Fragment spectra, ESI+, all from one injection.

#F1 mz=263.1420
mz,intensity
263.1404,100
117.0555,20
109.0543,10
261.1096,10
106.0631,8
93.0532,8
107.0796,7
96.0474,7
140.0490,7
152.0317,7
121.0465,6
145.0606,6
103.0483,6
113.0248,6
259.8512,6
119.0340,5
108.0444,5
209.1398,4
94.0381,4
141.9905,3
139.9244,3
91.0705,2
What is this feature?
Low-mass fragments fit 107.0796 C3H11N2O2+, 103.0483 C3H7N2O2+, 93.0532 C3H9O3+. Elutes at 509 s.

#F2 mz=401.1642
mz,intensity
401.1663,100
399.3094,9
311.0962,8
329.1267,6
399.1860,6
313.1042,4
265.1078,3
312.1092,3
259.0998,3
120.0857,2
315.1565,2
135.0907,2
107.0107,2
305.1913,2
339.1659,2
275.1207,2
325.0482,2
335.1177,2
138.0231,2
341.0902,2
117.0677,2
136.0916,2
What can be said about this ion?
No confident match or formula. Elutes at 512 s.

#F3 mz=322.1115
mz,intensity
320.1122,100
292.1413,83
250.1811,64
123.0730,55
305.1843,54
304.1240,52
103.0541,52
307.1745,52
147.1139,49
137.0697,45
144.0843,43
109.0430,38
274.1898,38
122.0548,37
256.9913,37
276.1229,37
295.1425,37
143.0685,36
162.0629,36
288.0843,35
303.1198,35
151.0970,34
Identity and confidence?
No confident match or formula. Elutes at 518 s.

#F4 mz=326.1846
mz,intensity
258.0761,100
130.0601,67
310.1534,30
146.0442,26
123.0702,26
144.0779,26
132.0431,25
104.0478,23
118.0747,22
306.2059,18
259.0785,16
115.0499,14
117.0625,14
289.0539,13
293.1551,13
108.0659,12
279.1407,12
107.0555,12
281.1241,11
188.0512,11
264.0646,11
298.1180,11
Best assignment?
Losses from the precursor: C2H7N to 281.1241. Elutes at 533 s.

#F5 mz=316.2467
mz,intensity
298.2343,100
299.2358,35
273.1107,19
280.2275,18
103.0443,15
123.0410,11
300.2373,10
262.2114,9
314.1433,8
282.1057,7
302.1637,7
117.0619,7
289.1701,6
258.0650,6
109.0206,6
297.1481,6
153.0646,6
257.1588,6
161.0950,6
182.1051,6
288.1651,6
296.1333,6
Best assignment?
Tentative composition C17H34NO4+. Elutes at 564 s.
Peak assignments: 161.0950 = C11H13O+; 280.2275 = C17H30NO2+ (loss of 2 H2O); 298.2343 = C17H32NO3+ (loss of H2O)

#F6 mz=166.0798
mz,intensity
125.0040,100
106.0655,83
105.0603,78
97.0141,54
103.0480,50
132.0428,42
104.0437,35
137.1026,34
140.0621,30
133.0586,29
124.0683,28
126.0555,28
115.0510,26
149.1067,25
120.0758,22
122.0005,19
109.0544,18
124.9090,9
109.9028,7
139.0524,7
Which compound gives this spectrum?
Losses from the precursor: C2H2O to 124.0683. Low-mass fragments fit 103.0480 C3H7N2O2+. Elutes at 567 s.

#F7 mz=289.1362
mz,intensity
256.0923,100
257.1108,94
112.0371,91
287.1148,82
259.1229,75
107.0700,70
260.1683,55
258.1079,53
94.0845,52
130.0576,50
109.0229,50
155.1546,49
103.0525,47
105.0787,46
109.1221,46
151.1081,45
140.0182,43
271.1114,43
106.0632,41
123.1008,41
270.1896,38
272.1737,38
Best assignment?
Losses from the precursor: CH2O to 259.1229, CH4O to 257.1108. Low-mass fragments fit 155.1546 C9H19N2+. Elutes at 575 s.

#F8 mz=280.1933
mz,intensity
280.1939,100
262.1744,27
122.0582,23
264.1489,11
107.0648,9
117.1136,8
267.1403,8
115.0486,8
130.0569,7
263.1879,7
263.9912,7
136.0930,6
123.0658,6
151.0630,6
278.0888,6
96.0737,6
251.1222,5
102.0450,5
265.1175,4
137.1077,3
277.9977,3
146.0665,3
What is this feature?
Low-mass fragments fit 117.1136 C4H13N4+. Elutes at 580 s.

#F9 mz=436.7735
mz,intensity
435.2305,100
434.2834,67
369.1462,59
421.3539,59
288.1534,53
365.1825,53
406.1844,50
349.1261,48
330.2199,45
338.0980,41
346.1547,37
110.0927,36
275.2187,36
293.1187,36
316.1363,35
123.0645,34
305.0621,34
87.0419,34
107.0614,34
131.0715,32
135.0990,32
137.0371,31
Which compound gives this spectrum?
Low-mass fragments fit 135.0990 C6H15O3+, 87.0419 C4H7O2+. Elutes at 595 s.

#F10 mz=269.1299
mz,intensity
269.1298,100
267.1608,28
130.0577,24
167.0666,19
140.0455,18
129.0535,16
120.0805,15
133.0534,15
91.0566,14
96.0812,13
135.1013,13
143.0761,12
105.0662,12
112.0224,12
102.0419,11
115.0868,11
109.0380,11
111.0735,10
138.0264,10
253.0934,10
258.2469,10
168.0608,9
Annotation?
Low-mass fragments fit 115.0868 C5H11N2O+, 96.0812 C6H10N+. Elutes at 595 s.

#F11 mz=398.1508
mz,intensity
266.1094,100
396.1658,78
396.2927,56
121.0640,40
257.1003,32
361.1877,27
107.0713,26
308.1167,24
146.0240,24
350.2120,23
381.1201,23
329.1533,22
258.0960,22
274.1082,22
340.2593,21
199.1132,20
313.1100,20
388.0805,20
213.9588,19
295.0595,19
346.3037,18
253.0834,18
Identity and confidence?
Losses from the precursor: NH3 to 381.1201, C5H8O4 to 266.1094. Elutes at 599 s.

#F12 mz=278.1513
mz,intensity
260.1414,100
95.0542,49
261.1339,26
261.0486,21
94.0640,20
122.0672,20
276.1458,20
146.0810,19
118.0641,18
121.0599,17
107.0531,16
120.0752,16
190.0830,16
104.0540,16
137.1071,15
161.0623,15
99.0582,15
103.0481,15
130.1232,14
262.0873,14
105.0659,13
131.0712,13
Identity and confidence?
Losses from the precursor: H2O to 260.1414. Low-mass fragments fit 103.0481 C3H7N2O2+. Elutes at 601 s.

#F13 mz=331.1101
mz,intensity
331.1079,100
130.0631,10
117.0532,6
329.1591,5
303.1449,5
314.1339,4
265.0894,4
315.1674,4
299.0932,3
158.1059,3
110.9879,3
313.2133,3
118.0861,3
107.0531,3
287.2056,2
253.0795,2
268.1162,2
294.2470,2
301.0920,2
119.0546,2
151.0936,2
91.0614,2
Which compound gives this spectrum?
Low-mass fragments fit 118.0861 C5H12NO2+, 117.0532 C5H9O3+. Elutes at 601 s.

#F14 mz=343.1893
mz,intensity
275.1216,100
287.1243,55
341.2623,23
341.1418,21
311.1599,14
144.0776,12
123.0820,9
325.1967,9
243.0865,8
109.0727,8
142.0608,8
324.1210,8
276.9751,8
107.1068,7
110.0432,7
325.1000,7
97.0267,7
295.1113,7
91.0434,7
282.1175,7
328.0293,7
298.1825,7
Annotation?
Losses from the precursor: CH4O to 311.1599, C4H8 to 287.1243. Elutes at 602 s.

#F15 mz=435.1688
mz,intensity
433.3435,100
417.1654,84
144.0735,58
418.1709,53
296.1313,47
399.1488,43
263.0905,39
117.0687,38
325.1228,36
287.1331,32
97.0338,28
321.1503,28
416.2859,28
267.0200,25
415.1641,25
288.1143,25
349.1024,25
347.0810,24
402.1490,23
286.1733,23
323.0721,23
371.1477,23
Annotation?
Losses from the precursor: 2 H2O to 399.1488, CH2O2 + H2O to 371.1477. Elutes at 613 s.

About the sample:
Organism or sample type: Bacteria (unidentified marine isolate)
Instrument: micrOTOF-Q II
Preparation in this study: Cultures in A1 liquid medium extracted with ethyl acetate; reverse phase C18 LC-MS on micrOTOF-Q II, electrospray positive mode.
Sample metadata: insecticidal activity class: C; method: C18 reverse phase, ESI positive, micrOTOF-Q II; material: bacterial culture extract; medium: A1 liquid medium; extract: ethyl acetate
Dataset: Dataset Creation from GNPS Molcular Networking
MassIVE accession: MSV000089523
